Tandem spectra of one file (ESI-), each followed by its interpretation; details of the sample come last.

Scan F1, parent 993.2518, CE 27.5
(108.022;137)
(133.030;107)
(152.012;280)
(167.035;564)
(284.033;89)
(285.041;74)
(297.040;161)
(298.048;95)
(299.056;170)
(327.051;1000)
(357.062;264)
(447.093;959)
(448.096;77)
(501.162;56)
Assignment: C44H49O26-; most likely C43H48O24 as [M+HCOO]-. No structure assigned.
Annotated peaks: 501.162 C22H29O13-; 447.093 C21H19O11-; 357.062 C18H13O8-; 327.051 C17H11O7-; 299.056 C16H11O6-; 297.040 C16H9O6-; 285.041 C15H9O6-; 167.035 C8H7O4-; 152.012 C7H4O4-•; 133.030 C8H5O2-; 108.022 C6H4O2-•

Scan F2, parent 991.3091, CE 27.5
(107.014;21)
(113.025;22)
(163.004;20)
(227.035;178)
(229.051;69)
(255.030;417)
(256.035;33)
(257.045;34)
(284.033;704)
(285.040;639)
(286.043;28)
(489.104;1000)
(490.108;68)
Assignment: Ion formula probably C46H55O24-.
Annotated peaks: 489.104 C23H21O12-; 285.040 C15H9O6-; 284.033 C15H8O6-•; 229.051 C13H9O4-; 227.035 C13H7O4-

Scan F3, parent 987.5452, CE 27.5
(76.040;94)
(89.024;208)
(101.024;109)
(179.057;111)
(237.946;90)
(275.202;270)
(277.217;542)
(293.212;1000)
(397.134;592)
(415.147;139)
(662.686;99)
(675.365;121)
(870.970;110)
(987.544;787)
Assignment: Low-mass fragments fit 101.024 C4H5O3-, 89.024 C3H5O3-, 76.040 C2H6NO2-. No confident formula. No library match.

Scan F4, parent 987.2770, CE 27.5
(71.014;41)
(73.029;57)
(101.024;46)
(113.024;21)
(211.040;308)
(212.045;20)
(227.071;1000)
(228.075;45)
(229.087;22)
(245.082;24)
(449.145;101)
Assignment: Ion formula probably C46H51O24-.
Annotated peaks: 449.145 C22H25O10-; 227.071 C14H11O3-; 211.040 C13H7O3-; 101.024 C4H5O3-; 73.029 C3H5O2-; 71.014 C3H3O2-

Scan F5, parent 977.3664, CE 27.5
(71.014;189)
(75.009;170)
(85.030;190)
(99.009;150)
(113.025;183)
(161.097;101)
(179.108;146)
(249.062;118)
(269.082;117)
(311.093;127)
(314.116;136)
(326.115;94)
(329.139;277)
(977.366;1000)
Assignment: Low-mass fragments fit 161.097 C11H13O-, 113.025 C5H5O3-, 99.009 C4H3O3-, 85.030 C4H5O2-, 75.009 C2H3O3-, 71.014 C3H3O2-. No confident formula. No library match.

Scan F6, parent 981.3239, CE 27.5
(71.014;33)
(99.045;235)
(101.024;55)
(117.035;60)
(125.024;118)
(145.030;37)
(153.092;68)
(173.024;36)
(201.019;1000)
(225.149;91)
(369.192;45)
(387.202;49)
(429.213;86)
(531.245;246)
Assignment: Low-mass fragments fit 125.024 C6H5O3-, 101.024 C4H5O3-, 99.045 C5H7O2-. No confident formula. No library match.

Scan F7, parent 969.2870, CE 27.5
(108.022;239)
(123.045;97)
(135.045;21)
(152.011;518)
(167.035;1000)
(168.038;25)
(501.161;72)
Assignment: Ion formula probably C43H53O25-.
Annotated peaks: 501.161 C22H29O13-; 167.035 C8H7O4-; 152.011 C7H4O4-•; 123.045 C7H7O2-; 108.022 C6H4O2-•

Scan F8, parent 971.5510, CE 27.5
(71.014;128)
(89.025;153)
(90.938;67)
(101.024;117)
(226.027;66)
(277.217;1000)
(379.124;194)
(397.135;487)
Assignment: Low-mass fragments fit 101.024 C4H5O3-, 89.025 C3H5O3-, 71.014 C3H3O2-. No confident formula. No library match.

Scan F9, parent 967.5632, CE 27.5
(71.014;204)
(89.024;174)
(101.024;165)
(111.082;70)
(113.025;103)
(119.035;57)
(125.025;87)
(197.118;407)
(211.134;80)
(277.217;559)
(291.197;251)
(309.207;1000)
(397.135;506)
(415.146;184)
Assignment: Low-mass fragments fit 125.025 C6H5O3-, 113.025 C5H5O3-, 111.082 C7H11O-, 101.024 C4H5O3-, 89.024 C3H5O3-, 71.014 C3H3O2-. No confident formula. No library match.

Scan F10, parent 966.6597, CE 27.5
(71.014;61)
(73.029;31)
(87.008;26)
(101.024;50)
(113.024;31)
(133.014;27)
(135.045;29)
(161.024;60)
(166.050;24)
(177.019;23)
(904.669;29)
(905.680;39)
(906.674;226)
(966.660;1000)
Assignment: Low-mass fragments fit 113.024 C5H5O3-, 101.024 C4H5O3-, 87.008 C3H3O3-, 73.029 C3H5O2-, 71.014 C3H3O2-. No confident formula. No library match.

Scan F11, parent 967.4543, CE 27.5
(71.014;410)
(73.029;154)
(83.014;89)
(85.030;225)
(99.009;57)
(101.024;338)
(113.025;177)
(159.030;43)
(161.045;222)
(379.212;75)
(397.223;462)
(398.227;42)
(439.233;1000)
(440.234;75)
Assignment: Ion formula probably C48H71O20-.
Annotated peaks: 439.233 C23H35O8-; 397.223 C21H33O7-; 161.045 C6H9O5-; 159.030 C6H7O5-; 113.025 C5H5O3-; 101.024 C4H5O3-; 99.009 C4H3O3-; 85.030 C4H5O2-; 83.014 C4H3O2-; 73.029 C3H5O2-; 71.014 C3H3O2-

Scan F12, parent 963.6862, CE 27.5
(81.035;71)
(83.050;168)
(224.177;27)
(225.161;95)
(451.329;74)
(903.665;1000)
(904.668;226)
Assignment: Tentatively O=C1CCCCC(=O)NCCCCCCNC(=O)CCCCC(=O)NCCCCCCNC(=O)CCCCC(=O)NCCCCCCNC(=O)CCCCC(=O)NCCCCCCN1 (C48H88N8O8, [M+CH3COO]-).
Ranked candidates for C48H88N8O8 [M+CH3COO]-: O=C1CCCCC(=O)NCCCCCCNC(=O)CCCCC(=O)NCCCCCCNC(=O)CCCCC(=O)NCCCCCCNC(=O)CCCCC(=O)NCCCCCCN1: 68%; none of these: 32%
Annotated peaks: 903.665 C48H87N8O8- (C2H4O2 lost); 225.161 C12H21N2O2-; 83.050 C5H7O-; 81.035 C5H5O-

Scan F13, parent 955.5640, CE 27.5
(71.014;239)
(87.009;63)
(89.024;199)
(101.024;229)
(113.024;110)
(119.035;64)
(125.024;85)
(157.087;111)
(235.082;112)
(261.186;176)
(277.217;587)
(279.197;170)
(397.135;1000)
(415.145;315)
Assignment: Low-mass fragments fit 157.087 C8H13O3-, 125.024 C6H5O3-, 113.024 C5H5O3-, 101.024 C4H5O3-, 89.024 C3H5O3-, 87.009 C3H3O3-, 71.014 C3H3O2-. No confident formula. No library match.

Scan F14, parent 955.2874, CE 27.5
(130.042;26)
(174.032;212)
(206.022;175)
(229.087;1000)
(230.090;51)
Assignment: Ion formula probably C46H51O22-.
Annotated peaks: 229.087 C14H13O3-; 206.022 C10H6O5-•; 174.032 C10H6O3-•

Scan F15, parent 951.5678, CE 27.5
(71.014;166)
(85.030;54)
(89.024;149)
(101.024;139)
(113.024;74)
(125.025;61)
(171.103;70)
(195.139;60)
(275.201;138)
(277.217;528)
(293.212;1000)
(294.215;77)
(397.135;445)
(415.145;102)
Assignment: Low-mass fragments fit 171.103 C9H15O3-, 125.025 C6H5O3-, 113.024 C5H5O3-, 101.024 C4H5O3-, 89.024 C3H5O3-, 85.030 C4H5O2-, 71.014 C3H3O2-. No confident formula. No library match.

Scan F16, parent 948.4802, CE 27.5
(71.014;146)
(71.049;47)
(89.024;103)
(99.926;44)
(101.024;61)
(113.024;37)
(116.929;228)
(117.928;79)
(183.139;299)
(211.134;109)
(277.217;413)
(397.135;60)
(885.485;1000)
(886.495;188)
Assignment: Low-mass fragments fit 101.024 C4H5O3-, 89.024 C3H5O3-, 71.014 C3H3O2-. No confident formula. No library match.

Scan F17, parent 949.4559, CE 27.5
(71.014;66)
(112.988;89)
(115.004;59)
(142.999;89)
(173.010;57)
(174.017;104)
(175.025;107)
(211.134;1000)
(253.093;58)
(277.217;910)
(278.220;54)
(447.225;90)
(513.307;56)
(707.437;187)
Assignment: Low-mass fragments fit 173.010 C6H5O6-, 142.999 C5H3O5-, 115.004 C4H3O4-, 71.014 C3H3O2-. No confident formula. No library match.

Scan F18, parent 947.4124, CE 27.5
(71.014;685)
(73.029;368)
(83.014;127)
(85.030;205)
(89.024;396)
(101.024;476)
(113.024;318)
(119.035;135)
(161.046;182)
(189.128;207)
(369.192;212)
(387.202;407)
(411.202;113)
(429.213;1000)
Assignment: Ion formula probably C44H67O22-.
Annotated peaks: 429.213 C21H33O9-; 387.202 C19H31O8-; 369.192 C19H29O7-; 189.128 C13H17O-; 161.046 C6H9O5-; 119.035 C4H7O4-; 113.024 C5H5O3-; 101.024 C4H5O3-; 89.024 C3H5O3-; 85.030 C4H5O2-; 83.014 C4H3O2-; 73.029 C3H5O2-; 71.014 C3H3O2-

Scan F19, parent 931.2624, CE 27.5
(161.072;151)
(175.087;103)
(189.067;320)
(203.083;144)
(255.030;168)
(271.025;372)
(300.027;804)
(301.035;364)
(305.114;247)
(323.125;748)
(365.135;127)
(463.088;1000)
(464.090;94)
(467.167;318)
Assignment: Low-mass fragments fit 161.072 C9H9N2O-. No confident formula. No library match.

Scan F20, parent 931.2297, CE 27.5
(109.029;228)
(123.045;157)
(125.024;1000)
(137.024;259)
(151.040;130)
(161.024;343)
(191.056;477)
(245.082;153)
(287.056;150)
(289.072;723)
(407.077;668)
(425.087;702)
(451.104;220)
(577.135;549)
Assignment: C46H43O21-; most likely C45H42O19 as [M+HCOO]-. No structure assigned.
Annotated peaks: 577.135 C30H25O12-; 451.104 C24H19O9-; 425.087 C22H17O9-; 407.077 C22H15O8-; 289.072 C15H13O6-; 287.056 C15H11O6-; 245.082 C14H13O4-; 191.056 C7H11O6-; 161.024 C9H5O3-; 151.040 C8H7O3-; 137.024 C7H5O3-; 125.024 C6H5O3-; 123.045 C7H7O2-; 109.029 C6H5O2-

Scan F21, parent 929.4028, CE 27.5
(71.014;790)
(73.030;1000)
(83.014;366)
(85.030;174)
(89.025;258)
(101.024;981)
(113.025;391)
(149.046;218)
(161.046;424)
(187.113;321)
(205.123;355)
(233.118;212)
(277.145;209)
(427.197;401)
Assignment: Low-mass fragments fit 161.046 C6H9O5-, 149.046 C5H9O5-, 113.025 C5H5O3-, 101.024 C4H5O3-, 89.025 C3H5O3-, 85.030 C4H5O2-, 83.014 C4H3O2-, 73.030 C3H5O2-, 71.014 C3H3O2-. No confident formula. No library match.

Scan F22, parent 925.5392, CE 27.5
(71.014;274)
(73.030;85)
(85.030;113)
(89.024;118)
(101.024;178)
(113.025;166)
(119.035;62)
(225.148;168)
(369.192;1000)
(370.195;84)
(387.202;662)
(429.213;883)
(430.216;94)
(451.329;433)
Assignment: Low-mass fragments fit 119.035 C4H7O4-, 113.025 C5H5O3-, 101.024 C4H5O3-, 89.024 C3H5O3-, 85.030 C4H5O2-, 73.030 C3H5O2-, 71.014 C3H3O2-. No confident formula. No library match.

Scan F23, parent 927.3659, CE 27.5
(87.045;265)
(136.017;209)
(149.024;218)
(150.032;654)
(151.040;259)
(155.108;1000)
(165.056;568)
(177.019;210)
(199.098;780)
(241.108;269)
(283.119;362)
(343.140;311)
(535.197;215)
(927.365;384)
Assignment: Low-mass fragments fit 155.108 C9H15O2-, 87.045 C4H7O2-. No confident formula. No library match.

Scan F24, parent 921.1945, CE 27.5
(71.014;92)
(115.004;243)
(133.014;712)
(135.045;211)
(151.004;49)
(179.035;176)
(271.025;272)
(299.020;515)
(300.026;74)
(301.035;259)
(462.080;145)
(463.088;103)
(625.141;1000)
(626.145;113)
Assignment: Ion formula probably C40H41O25-. Class: Flavonoids.
Annotated peaks: 625.141 C27H29O17-; 463.088 C21H19O12-; 462.080 C21H18O12-•; 301.035 C15H9O7-; 179.035 C9H7O4-; 135.045 C8H7O2-; 133.014 C4H5O5-; 115.004 C4H3O4-; 71.014 C3H3O2-

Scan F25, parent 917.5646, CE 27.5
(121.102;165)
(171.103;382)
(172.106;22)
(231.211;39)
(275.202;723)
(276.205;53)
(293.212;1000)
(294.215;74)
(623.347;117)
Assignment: Low-mass fragments fit 171.103 C9H15O3-, 121.102 C9H13-. No confident formula. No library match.

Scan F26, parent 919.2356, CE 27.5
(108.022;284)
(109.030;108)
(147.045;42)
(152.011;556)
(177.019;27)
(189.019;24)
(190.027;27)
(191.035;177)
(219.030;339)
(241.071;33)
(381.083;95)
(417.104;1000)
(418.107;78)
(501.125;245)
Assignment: Ion formula probably C38H47O26-.
Annotated peaks: 501.125 C21H25O14-; 417.104 C17H21O12-; 381.083 C17H17O10-; 219.030 C11H7O5-; 191.035 C10H7O4-; 152.011 C7H4O4-•; 147.045 C9H7O2-; 109.030 C6H5O2-; 108.022 C6H4O2-•

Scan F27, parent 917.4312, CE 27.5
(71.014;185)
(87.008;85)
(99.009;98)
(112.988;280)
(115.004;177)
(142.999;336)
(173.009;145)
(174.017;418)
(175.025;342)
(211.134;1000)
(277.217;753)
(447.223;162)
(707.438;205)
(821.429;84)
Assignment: Low-mass fragments fit 142.999 C5H3O5-, 115.004 C4H3O4-, 99.009 C4H3O3-, 87.008 C3H3O3-, 71.014 C3H3O2-. No confident formula. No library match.

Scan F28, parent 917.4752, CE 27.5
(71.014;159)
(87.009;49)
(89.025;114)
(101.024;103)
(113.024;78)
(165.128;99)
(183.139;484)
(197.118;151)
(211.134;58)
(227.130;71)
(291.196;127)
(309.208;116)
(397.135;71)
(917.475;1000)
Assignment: Ion formula probably C45H73O19-.
Annotated peaks: 917.475 C45H73O19- precursor; 397.135 C15H25O12-; 309.208 C18H29O4-; 227.130 C12H19O4-; 211.134 C12H19O3-; 197.118 C11H17O3-; 183.139 C11H19O2-; 165.128 C11H17O-; 113.024 C5H5O3-; 101.024 C4H5O3-; 89.025 C3H5O3-; 87.009 C3H3O3-; 71.014 C3H3O2-

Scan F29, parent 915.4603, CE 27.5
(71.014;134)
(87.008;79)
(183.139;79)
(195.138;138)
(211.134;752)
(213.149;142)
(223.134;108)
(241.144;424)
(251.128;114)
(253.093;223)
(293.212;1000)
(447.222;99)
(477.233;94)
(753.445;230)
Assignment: Low-mass fragments fit 87.008 C3H3O3-, 71.014 C3H3O2-. No confident formula. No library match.

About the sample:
Organism listed for the study: Ficus carica
MS platform: Q Exactive
Project: Reference metabolome of Ficus carica, several tissues, redundant spectra removed
